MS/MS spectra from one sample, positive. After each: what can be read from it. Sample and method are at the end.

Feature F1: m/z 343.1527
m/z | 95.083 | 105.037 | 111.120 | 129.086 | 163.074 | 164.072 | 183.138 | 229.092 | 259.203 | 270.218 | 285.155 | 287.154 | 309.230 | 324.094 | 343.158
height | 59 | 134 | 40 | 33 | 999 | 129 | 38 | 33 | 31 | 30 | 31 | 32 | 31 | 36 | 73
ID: [M+H]+ of C20H22O5; best candidate, uncertain: Di(propylene glycol) dibenzoate, CC(COCC(C)OC(=O)c1ccccc1)OC(=O)c1ccccc1. This scan alone may not settle the call. (p = 0.52). Retention time: 5.6 min.
Candidates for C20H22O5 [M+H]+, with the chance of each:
- 0.52 Di(propylene glycol) dibenzoate, CC(COCC(C)OC(=O)c1ccccc1)OC(=O)c1ccccc1
- 0.07 2-(2-benzoyloxypropoxy)propyl benzoate, CC(COC(=O)c1ccccc1)OCC(C)OC(=O)c1ccccc1
- 0.06 3-(3-benzoyloxypropoxy)propyl benzoate, O=C(OCCCOCCCOC(=O)c1ccccc1)c1ccccc1
- 0.35 not listed

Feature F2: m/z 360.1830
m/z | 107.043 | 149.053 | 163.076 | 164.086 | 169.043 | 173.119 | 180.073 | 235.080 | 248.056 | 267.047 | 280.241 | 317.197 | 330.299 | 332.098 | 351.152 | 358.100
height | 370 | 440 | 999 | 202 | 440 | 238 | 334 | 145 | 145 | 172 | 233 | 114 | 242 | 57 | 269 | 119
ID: Ion formula C20H26NO5+; adduct and structure open. This scan alone may not settle the call. Some main peaks are unassigned, so the spectrum may be mixed. Retention time: 5.7 min.

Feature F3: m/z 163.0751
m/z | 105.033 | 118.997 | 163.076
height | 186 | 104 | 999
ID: Ion C10H11O2+, likely [M+H]+ of C10H10O2; structure open. This scan alone may not settle the call. (p = 0.78). Retention time: 5.7 min.
Candidates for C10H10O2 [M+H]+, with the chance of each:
- 0.28 Benzoylacetone, CC(=O)CC(=O)c1ccccc1
- 0.09 Allyl benzoate, C=CCOC(=O)c1ccccc1
- 0.05 1-(7-methoxycyclohepta-1,3,4,6-tetraen-1-yl)ethanone, COC1=CC=C=CC=C1C(C)=O
- 0.58 not listed

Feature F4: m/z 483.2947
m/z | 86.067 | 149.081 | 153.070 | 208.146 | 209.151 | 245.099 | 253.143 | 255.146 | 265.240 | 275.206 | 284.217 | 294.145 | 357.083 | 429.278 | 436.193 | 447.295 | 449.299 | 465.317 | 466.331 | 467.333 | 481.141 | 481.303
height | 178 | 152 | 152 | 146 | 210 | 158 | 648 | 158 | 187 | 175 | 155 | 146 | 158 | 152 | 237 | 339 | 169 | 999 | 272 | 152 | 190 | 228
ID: Best ion formula, uncertain: C24H44NaO8+. This scan alone may not settle the call. Some main peaks are unassigned, so the spectrum may be mixed. Retention time: 5.7 min.

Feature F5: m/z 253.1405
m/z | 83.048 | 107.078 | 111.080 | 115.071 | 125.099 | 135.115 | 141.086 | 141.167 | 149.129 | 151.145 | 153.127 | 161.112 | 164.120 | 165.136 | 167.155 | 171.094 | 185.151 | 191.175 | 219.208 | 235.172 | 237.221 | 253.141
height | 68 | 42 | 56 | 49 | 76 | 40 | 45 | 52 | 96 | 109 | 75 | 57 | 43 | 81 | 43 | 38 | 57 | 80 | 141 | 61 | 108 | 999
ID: Best ion formula, uncertain: C14H21O4+. This scan alone may not settle the call. Retention time: 5.7 min.

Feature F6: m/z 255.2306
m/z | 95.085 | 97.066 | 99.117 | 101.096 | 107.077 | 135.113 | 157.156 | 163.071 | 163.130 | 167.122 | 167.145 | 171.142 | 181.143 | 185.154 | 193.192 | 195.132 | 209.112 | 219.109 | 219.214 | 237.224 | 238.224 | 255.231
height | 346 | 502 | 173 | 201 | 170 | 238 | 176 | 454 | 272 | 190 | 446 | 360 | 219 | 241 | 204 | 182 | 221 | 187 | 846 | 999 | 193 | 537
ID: Ion formula C16H31O2+; adduct and structure open. Some main peaks are unassigned, so the spectrum may be mixed. Retention time: 5.7 min.

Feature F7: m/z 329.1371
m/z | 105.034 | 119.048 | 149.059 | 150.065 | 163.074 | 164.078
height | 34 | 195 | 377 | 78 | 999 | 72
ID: [M+H]+ of C19H20O5; best candidate, uncertain: 2-(2-benzoyloxyethoxy)ethyl 4-methylbenzoate, Cc1ccc(C(=O)OCCOCCOC(=O)c2ccccc2)cc1. Likely class: Benzene and substituted derivatives. (p = 0.61). Retention time: 5.7 min.
Candidates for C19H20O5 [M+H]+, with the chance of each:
- 0.61 2-(2-benzoyloxyethoxy)ethyl 4-methylbenzoate, Cc1ccc(C(=O)OCCOCCOC(=O)c2ccccc2)cc1
- 0.39 not listed

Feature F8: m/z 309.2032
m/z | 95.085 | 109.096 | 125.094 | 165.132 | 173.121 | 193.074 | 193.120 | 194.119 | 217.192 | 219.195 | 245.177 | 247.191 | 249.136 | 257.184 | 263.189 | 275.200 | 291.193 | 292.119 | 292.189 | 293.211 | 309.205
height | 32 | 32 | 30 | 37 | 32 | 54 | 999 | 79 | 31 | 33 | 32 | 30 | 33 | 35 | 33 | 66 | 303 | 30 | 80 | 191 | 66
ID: Best ion formula, uncertain: C18H29O4+. This scan alone may not settle the call. (p = 0.79). Retention time: 5.8 min.

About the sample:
Sample origin: Homo sapiens
MS platform: maXis
Study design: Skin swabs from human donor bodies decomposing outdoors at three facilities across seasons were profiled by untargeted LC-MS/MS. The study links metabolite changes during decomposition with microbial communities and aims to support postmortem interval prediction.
Sample metadata: clinical group: deceased; method: reverse phase C18, positive ESI, maXis II; treatment: decomposition of donor body outdoors; material: skin swab; extract: 80% methanol
Title: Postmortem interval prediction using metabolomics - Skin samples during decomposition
